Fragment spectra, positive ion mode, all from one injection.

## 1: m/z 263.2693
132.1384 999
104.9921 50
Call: Ion formula probably C14H35N2O2+. (p = 0.74). RT = 21.0 min.
Assigned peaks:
- 132.1384 C7H18NO+ (loss of C7H17NO)

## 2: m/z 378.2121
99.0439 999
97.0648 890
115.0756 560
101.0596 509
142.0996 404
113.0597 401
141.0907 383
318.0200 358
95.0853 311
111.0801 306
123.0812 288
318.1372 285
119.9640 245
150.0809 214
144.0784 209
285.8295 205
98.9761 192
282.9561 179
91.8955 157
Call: Ion formula probably C17H32NO8+. This scan alone may not settle the call. (p = 0.69). RT = 20.9 min.
Assigned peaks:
- 95.0853 C7H11+
- 97.0648 C6H9O+
- 99.0439 C5H7O2+
- 101.0596 C5H9O2+
- 111.0801 C7H11O+
- 113.0597 C6H9O2+
- 115.0756 C6H11O2+
- 123.0812 C8H11O+
- 141.0907 C8H13O2+

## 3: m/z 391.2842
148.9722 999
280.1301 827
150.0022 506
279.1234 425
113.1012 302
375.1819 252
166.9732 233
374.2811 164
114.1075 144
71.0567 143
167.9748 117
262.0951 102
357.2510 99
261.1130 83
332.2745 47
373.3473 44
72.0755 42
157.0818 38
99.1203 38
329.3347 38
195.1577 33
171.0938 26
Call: Ion formula probably C24H39O4+. Some main peaks are unassigned, so the spectrum may be mixed. RT = 20.8 min

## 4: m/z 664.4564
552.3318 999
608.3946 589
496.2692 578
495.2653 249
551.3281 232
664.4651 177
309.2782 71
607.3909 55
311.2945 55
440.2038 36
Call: Precursor loses C4H8 to 608.3946. Formula candidates: C41H62NO6+ (53% of fragment height). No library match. RT = 21.0 min

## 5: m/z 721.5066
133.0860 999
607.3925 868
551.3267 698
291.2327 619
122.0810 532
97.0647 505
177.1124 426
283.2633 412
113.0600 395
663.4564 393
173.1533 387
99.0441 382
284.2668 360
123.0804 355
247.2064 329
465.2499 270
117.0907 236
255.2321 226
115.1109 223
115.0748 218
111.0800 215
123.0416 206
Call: Small ions: 173.1533 C10H21O2+, 133.0860 C6H13O3+, 123.0804 C8H11O+, 122.0810 C4H12NO3+, 117.0907 C6H13O2+, 113.0600 C6H9O2+, 111.0800 C7H11O+, 99.0441 C5H7O2+, 97.0647 C6H9O+. No formula scored well. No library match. RT = 21.0 min

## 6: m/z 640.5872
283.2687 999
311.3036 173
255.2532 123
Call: Ion formula probably C39H78NO5+. Some main peaks are unassigned, so the spectrum may be mixed. RT = 21.0 min

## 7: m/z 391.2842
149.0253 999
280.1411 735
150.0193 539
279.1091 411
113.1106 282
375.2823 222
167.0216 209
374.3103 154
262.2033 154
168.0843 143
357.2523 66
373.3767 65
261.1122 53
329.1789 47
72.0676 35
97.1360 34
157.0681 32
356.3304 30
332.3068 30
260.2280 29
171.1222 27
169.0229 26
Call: Ion formula probably C24H39O4+. Some main peaks are unassigned, so the spectrum may be mixed. RT = 21.0 min

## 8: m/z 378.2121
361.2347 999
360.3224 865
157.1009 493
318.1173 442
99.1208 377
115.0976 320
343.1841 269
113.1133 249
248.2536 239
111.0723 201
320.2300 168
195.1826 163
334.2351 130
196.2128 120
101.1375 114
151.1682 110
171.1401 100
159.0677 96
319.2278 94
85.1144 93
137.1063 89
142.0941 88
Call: Ion formula probably C17H32NO8+. This scan alone may not settle the call. Some main peaks are unassigned, so the spectrum may be mixed. RT = 20.9 min

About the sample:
Instrument: LTQ Velos ETD
Study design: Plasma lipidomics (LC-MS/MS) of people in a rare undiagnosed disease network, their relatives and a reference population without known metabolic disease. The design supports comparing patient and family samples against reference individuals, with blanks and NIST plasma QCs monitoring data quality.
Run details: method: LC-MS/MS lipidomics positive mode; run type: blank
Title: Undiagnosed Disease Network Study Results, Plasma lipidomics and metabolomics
